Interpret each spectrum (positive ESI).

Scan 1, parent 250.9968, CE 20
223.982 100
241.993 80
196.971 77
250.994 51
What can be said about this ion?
Likely inorganic or metal-containing ion. RT = 34.9 min

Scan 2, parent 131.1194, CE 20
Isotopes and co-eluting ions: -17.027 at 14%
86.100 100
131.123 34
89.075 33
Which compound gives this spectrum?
The ion is C6H15N2O+. This scan alone may not settle the call. Much of the strong signal is not assigned to this ion. RT = 33.3 min

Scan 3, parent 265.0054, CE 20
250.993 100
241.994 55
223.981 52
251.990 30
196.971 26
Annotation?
Likely inorganic or metal-containing ion. This scan alone may not settle the call. RT = 30.7 min

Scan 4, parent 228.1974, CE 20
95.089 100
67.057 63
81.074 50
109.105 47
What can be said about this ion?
The ion is C13H26NO2+. This scan alone may not settle the call. Much of the strong signal is not assigned to this ion. RT = 33.3 min

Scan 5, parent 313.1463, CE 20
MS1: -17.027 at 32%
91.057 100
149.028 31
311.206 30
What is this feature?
The ion is C19H21O4+. This scan alone may not settle the call. Much of the strong signal is not assigned to this ion. RT = 33.4 min

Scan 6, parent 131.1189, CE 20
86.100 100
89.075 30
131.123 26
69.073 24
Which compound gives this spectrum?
Ion formula probably C6H15N2O+. This scan alone may not settle the call. Much of the strong signal is not assigned to this ion. RT = 32.8 min

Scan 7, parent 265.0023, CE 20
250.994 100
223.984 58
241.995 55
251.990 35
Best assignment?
Likely inorganic or metal-containing ion. This scan alone may not settle the call. RT = 30.0 min

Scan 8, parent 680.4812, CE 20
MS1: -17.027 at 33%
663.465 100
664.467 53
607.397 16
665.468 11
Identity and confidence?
Ion formula probably C42H67NO4P+. RT = 30.3 min

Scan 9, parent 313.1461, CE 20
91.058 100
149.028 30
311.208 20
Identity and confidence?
Ion formula probably C19H21O4+. This scan alone may not settle the call. Much of the strong signal is not assigned to this ion. RT = 34.7 min

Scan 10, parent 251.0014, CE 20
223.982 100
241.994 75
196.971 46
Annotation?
Likely inorganic or metal-containing ion. This scan alone may not settle the call. RT = 34.1 min

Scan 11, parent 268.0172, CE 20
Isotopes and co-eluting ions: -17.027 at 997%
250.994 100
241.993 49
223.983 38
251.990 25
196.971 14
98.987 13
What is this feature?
Likely inorganic or metal-containing ion. This scan alone may not settle the call. RT = 30.3 min

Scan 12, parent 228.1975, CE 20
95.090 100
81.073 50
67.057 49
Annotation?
Ion formula probably C13H26NO2+. This scan alone may not settle the call. Much of the strong signal is not assigned to this ion. RT = 31.7 min

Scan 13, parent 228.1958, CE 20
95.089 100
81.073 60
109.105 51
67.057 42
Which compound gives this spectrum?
Ion formula probably C13H26NO2+. This scan alone may not settle the call. Much of the strong signal is not assigned to this ion. RT = 33.7 min

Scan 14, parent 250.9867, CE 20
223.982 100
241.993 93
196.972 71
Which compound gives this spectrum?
Likely inorganic or metal-containing ion. RT = 33.6 min

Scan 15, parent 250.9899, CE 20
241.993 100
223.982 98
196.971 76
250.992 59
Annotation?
Likely inorganic or metal-containing ion. RT = 33.2 min

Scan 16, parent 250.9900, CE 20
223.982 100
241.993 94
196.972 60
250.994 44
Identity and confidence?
Likely inorganic or metal-containing ion. RT = 33.8 min

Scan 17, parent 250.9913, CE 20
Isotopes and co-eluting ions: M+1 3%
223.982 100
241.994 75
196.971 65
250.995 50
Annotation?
Likely inorganic or metal-containing ion. RT = 34.5 min

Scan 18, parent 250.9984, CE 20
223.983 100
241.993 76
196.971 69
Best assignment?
Likely inorganic or metal-containing ion. This scan alone may not settle the call. RT = 32.5 min

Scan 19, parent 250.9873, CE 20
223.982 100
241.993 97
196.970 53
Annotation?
Likely inorganic or metal-containing ion. RT = 34.7 min

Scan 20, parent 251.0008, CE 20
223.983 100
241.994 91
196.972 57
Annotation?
Likely inorganic or metal-containing ion. This scan alone may not settle the call. RT = 31.9 min

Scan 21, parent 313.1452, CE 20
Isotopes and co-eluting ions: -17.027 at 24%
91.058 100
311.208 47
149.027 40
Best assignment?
Ion formula probably C19H21O4+. This scan alone may not settle the call. Much of the strong signal is not assigned to this ion. RT = 32.7 min

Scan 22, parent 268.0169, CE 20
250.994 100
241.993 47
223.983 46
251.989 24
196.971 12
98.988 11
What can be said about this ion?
Likely inorganic or metal-containing ion. This scan alone may not settle the call. RT = 31.8 min

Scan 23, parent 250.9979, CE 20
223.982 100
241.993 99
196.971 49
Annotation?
Likely inorganic or metal-containing ion. This scan alone may not settle the call. RT = 34.2 min

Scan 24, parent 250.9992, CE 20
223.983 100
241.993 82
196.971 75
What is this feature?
Likely inorganic or metal-containing ion. This scan alone may not settle the call. RT = 32.9 min

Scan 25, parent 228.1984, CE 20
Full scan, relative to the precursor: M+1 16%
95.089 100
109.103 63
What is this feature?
The ion is C13H26NO2+. This scan alone may not settle the call. Much of the strong signal is not assigned to this ion. RT = 32.9 min

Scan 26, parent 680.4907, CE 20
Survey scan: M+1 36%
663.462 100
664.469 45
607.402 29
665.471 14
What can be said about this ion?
Ion formula probably C42H67NO4P+. RT = 30.4 min

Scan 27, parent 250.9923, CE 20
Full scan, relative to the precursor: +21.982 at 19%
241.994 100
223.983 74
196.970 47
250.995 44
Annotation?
Likely inorganic or metal-containing ion. This scan alone may not settle the call. RT = 29.9 min

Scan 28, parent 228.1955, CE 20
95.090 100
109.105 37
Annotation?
The ion is C13H26NO2+. This scan alone may not settle the call. Much of the strong signal is not assigned to this ion. RT = 29.8 min

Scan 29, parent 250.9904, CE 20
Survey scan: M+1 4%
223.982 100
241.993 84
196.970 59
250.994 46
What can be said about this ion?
Likely inorganic or metal-containing ion. RT = 34.2 min

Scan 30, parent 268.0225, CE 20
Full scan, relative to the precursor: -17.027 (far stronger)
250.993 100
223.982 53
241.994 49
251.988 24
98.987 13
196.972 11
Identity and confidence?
Likely inorganic or metal-containing ion. RT = 33.0 min

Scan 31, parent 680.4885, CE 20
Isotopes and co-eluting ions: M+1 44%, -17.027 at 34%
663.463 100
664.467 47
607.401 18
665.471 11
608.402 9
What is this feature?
Ion formula probably C42H67NO4P+. RT = 33.0 min

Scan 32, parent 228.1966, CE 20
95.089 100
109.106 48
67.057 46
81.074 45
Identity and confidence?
Ion formula probably C13H26NO2+. This scan alone may not settle the call. Much of the strong signal is not assigned to this ion. RT = 34.7 min

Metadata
Species: Homo sapiens
Mass spectrometer: Bruker Impact II QqTOF
Preparation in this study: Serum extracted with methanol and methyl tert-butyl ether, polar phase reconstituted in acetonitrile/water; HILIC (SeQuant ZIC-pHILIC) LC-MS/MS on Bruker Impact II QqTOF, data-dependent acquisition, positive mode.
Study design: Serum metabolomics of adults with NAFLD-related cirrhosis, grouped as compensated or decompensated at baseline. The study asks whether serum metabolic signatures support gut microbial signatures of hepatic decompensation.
Material: serum
Method: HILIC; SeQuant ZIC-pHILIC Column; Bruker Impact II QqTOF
Clinical group: decompensated NAFLD-related cirrhosis
Dataset: Cirrhosis-related metabolomics study
